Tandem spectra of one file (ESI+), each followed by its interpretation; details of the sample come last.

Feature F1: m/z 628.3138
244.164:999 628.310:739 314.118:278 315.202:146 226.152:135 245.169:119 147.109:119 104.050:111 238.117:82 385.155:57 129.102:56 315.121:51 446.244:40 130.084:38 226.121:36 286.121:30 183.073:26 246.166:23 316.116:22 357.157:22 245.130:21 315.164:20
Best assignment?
Likely formula C27H45N7O8S ([M+H]+, ion C27H46N7O8S+). A better scan would help confirm this. Observed at 1.7 min.
Peak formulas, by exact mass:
628.310 precursor
385.155 C16H25N4O5S+
315.202 C14H27N4O4+
244.164 C11H22N3O3+
238.117 C11H16N3O3+
129.102 C6H13N2O+
104.050 C7H6N+
Ranked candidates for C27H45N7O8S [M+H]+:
0.18 CSCCC(NC(=O)C(C)NC(=O)C1CCC(=O)N1)C(=O)NC(C)C(=O)N1CCCC1C(=O)NC(CCCCN)C(=O)O (in silico)
0.82 something else

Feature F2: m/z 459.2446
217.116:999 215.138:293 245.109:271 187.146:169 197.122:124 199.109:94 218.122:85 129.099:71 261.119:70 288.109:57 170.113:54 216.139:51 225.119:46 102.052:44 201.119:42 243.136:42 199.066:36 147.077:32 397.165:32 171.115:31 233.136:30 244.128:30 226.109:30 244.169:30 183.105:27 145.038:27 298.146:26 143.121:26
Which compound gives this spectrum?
Likely formula C20H34N4O8 ([M+H]+, ion C20H35N4O8+). A better scan would help confirm this. Observed at 1.7 min.
Peak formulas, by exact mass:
288.109 C12H18NO7+
245.109 C5H17N4O7+
243.136 C16H19O2+
225.119 C6H17N4O5+
217.116 C9H17N2O4+
215.138 C10H19N2O3+
197.122 C5H17N4O4+
187.146 C14H19+
Ranked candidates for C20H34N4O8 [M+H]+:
0.08 CCC(C)C(NC(=O)C(N)CCC(=O)O)C(=O)N1CCCC1C(=O)NC(C(=O)O)C(C)O (in silico)
0.05 CC(C)CC(NC(=O)C(N)CCC(=O)O)C(=O)N1CCCC1C(=O)NC(C(=O)O)C(C)O (in silico)
0.87 something else

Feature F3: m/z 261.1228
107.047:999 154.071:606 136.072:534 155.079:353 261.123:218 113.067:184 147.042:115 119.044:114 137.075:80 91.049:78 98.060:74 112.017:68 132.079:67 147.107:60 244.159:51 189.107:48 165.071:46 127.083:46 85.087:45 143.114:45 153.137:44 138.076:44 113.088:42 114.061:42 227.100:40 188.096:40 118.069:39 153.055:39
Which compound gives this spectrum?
The ion is C14H17N2O3+. A better scan would help confirm this. Some main peaks are unassigned, so the spectrum may be mixed. Observed at 1.7 min.

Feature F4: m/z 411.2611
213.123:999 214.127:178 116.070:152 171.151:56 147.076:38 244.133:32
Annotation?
[M+H]+ of C20H34N4O5; probably CC(C)C(N)C(=O)NC(C(=O)N1CCCC1C(=O)N1CCCC1C(=O)O)C(C)C or a near isomer. Likely class: Polypeptides. Observed at 1.8 min.
Peak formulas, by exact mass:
213.123 C10H17N2O3+
116.070 C5H10NO2+
Ranked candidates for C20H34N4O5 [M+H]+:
0.78 CC(C)C(N)C(=O)NC(C(=O)N1CCCC1C(=O)N1CCCC1C(=O)O)C(C)C
0.22 something else

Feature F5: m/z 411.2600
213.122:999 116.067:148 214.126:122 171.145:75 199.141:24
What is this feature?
[M+H]+ of C20H34N4O5; probably CC(C)C(N)C(=O)NC(C(=O)N1CCCC1C(=O)N1CCCC1C(=O)O)C(C)C or a near isomer. Likely class: Polypeptides. Observed at 1.8 min.
Peak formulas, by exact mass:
213.122 C10H17N2O3+
Ranked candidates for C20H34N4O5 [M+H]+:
0.78 CC(C)C(N)C(=O)NC(C(=O)N1CCCC1C(=O)N1CCCC1C(=O)O)C(C)C
0.22 something else

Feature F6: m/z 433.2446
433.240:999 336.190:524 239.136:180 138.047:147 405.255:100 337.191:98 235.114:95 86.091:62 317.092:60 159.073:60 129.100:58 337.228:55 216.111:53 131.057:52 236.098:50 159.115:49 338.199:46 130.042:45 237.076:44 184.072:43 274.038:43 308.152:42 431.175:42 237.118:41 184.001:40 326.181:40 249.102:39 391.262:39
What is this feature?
Likely formula C20H34N4O5 ([M+Na]+, ion C20H34N4NaO5+). A better scan would help confirm this. Observed at 1.8 min.
Peak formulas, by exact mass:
433.240 precursor
326.181 C17H25N3NaO2+
236.098 C9H15N3NaO3+
235.114 C9H16N4NaO2+
159.115 C12H15+
159.073 C4H12N2NaO3+
Ranked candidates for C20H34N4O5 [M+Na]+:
0.46 CC(C)C(N)C(=O)NC(C(=O)N1CCCC1C(=O)N1CCCC1C(=O)O)C(C)C
0.54 something else

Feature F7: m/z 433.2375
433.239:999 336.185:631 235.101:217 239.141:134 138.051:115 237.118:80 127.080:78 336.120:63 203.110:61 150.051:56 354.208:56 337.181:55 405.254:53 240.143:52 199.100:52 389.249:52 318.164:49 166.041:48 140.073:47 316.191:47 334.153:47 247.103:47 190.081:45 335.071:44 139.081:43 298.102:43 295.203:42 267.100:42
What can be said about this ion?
Ion formula probably C20H34N4NaO5+. A better scan would help confirm this. Observed at 1.9 min.
Peak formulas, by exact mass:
433.239 precursor
389.249 C19H34N4NaO3+
337.181 C14H26N4NaO4+
336.185 C15H27N3NaO4+
318.164 C16H25NNaO4+
316.191 C19H26NO3+
203.110 C5H16N4NaO3+
Ranked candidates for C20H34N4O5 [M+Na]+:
0.40 CC(C)C(N)C(=O)NC(C(=O)N1CCCC1C(=O)N1CCCC1C(=O)O)C(C)C
0.60 something else

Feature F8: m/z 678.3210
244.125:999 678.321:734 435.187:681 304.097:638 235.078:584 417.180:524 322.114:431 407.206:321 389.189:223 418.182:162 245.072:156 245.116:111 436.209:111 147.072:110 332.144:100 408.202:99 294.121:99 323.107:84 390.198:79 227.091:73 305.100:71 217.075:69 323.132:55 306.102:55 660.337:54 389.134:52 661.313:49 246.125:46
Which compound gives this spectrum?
Ion formula probably C29H44N9O10+. A better scan would help confirm this. Observed at 1.9 min.
Peak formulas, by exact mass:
678.321 precursor
245.116 C15H17O3+
217.075 C15H9N2+

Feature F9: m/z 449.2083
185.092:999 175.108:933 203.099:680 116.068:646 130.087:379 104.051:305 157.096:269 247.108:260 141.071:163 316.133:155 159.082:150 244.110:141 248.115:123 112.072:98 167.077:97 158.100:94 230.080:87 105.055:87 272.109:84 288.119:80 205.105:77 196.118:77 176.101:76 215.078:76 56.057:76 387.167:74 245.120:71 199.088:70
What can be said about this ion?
[M+H]+ of C18H32N4O7S; a weak lead is CSCCC(NC(=O)C(NC(=O)C(N)C(C)O)C(C)O)C(=O)N1CCCC1C(=O)O or something close to it. A better scan would help confirm this. Observed at 1.9 min.
Peak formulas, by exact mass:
387.167 C16H27N4O5S+
316.133 C13H22N3O4S+
272.109 C16H18NOS+
247.108 C10H19N2O3S+
245.120 C12H21O3S+
215.078 C4H15N4O4S+
199.088 C9H15N2OS+
196.118 C7H18NO5+
185.092 C8H13N2O3+
176.101 C6H14N3O3+
175.108 C7H15N2O3+
157.096 C7H13N2O2+
130.087 C6H12NO2+
Ranked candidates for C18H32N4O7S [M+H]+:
0.54 CSCCC(NC(=O)C(NC(=O)C(N)C(C)O)C(C)O)C(=O)N1CCCC1C(=O)O
0.46 something else

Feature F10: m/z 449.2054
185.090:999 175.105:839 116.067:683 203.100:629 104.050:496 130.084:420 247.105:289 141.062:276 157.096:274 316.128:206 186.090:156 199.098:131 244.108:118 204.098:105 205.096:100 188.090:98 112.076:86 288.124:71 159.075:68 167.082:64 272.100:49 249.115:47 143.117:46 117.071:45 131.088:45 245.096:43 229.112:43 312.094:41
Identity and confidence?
[M+H]+ of C18H32N4O7S; a weak lead is CSCCC(NC(=O)C(NC(=O)C(N)C(C)O)C(C)O)C(=O)N1CCCC1C(=O)O or something close to it. Likely class: Carboxylic acids and derivatives. Observed at 2.0 min.
Peak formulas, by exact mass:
316.128 C16H18N3O4+
249.115 C11H21O4S+
205.096 C11H13N2O2+
203.100 C8H15N2O4+
188.090 C8H14NO4+
186.090 C12H12NO+
185.090 C8H13N2O3+
167.082 C8H11N2O2+
159.075 C6H11N2O3+
157.096 C7H13N2O2+
143.117 C7H15N2O+
112.076 C6H10NO+
Ranked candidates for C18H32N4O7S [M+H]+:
0.58 CSCCC(NC(=O)C(NC(=O)C(N)C(C)O)C(C)O)C(=O)N1CCCC1C(=O)O
0.42 something else

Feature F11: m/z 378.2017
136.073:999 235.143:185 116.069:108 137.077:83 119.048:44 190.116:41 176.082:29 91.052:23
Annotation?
[M+H]+ of C19H27N3O5; probably Tyr-Val-Pro, CC(C)C(NC(=O)C(N)Cc1ccc(O)cc1)C(=O)N1CCCC1C(=O)O or a near isomer. Observed at 2.0 min.
Peak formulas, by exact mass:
235.143 C13H19N2O2+
119.048 C8H7O+
116.069 C5H10NO2+
Ranked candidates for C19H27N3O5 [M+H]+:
0.78 Tyr-Val-Pro, CC(C)C(NC(=O)C(N)Cc1ccc(O)cc1)C(=O)N1CCCC1C(=O)O
0.22 something else

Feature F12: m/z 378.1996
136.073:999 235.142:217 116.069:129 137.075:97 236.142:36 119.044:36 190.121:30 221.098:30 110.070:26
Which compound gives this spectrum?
[M+H]+ of C19H27N3O5; probably Tyr-Val-Pro, CC(C)C(NC(=O)C(N)Cc1ccc(O)cc1)C(=O)N1CCCC1C(=O)O or a near isomer. Likely class: Carboxylic acids and derivatives. Observed at 2.0 min.
Peak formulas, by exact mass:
235.142 C13H19N2O2+
116.069 C5H10NO2+
Ranked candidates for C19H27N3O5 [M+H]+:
0.78 Tyr-Val-Pro, CC(C)C(NC(=O)C(N)Cc1ccc(O)cc1)C(=O)N1CCCC1C(=O)O
0.22 something else

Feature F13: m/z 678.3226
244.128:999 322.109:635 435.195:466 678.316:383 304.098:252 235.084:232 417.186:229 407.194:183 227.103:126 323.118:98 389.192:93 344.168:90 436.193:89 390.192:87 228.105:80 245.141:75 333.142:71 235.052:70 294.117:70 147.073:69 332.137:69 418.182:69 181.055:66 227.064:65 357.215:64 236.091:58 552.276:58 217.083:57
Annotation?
Ion formula probably C29H44N9O10+. Observed at 2.0 min.

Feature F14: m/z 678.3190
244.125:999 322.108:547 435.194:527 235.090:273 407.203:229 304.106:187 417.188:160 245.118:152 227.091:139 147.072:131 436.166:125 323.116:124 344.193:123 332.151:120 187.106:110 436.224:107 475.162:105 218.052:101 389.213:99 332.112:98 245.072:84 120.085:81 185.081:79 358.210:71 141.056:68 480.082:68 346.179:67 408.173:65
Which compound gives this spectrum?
Ion formula probably C29H44N9O10+. A better scan would help confirm this. Observed at 2.0 min.
Peak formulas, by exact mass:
480.082 C15H14N9O10+

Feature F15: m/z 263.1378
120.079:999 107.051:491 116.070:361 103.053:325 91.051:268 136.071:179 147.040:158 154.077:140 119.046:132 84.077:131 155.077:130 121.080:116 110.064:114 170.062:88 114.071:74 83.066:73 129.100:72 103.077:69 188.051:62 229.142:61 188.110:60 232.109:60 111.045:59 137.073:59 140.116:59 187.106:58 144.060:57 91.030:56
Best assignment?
Likely formula C14H18N2O3 ([M+H]+, ion C14H19N2O3+). Likely class: Carboxylic acids and derivatives. Observed at 2.1 min.
Peak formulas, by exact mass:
187.106 C8H15N2O3+
119.046 C3H7N2O3+
116.070 C5H10NO2+
111.045 C6H7O2+
103.053 C8H7+
91.051 C2H7N2O2+
91.030 C5H3N2+

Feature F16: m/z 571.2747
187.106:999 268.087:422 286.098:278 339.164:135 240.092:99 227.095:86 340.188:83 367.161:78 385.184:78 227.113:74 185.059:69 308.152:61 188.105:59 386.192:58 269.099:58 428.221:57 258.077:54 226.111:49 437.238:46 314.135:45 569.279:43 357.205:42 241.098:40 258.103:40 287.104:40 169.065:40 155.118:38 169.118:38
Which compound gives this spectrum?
Likely formula C24H38N6O10 ([M+H]+, ion C24H39N6O10+). Observed at 2.1 min.
Peak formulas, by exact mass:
428.221 C16H34N3O10+
340.188 C21H26NO3+
308.152 C10H22N5O6+
240.092 C5H14N5O6+
187.106 C8H15N2O3+
185.059 C12H9O2+

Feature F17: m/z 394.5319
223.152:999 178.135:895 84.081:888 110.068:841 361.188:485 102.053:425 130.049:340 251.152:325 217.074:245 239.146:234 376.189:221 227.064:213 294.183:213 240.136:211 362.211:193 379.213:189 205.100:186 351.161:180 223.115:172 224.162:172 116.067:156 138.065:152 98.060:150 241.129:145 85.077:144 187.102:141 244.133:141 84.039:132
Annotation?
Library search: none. No formula scored well. Low-mass fragments fit 102.053 C4H8NO2+, 85.077 C4H9N2+, 84.081 C5H10N+. Observed at 2.1 min.

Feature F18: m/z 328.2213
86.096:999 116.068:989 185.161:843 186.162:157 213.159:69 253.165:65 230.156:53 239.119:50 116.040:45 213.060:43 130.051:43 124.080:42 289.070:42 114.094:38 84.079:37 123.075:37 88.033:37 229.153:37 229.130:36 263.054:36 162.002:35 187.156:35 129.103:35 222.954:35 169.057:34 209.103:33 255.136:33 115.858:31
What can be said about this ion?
The ion is C16H30N3O4+. A better scan would help confirm this. Observed at 2.2 min.

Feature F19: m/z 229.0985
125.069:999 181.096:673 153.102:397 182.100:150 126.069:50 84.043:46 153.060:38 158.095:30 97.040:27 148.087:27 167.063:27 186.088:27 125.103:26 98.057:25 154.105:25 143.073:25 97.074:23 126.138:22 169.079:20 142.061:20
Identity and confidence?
[M+H]+ of C10H16N2O2S; a weak lead is cyclo(methionylpropyl), CSCCC1NC(=O)C2CCCN2C1=O or something close to it. Observed at 2.2 min.
Peak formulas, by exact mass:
181.096 C9H13N2O2+
153.102 C8H13N2O+
125.069 C6H9N2O+
Ranked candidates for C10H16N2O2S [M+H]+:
0.57 cyclo(methionylpropyl), CSCCC1NC(=O)C2CCCN2C1=O
0.43 something else

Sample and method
Source: Staphylococcus aureus
MS platform: impact
This injection: method: positive polarity, MS2; strain: D592; time: 2.25 h; medium: RPMI + 10% LB
Study: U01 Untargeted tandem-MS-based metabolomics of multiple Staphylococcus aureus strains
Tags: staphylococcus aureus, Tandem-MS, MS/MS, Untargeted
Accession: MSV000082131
